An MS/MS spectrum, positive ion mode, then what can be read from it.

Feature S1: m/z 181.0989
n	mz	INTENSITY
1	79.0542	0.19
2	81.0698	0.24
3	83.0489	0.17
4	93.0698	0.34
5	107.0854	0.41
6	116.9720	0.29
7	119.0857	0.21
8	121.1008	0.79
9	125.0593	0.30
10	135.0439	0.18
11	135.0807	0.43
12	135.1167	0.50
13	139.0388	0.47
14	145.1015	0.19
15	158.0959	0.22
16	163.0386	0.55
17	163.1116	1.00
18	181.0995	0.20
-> Fragments with one fitting formula: 135.0807 C9H11O+, 107.0854 C8H11+, 93.0698 C7H9+. Retention 10.3 min.

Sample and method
Organism or sample type: Homo sapiens
Material: stool
Extract: wet
Treatment: vegan diet
Method: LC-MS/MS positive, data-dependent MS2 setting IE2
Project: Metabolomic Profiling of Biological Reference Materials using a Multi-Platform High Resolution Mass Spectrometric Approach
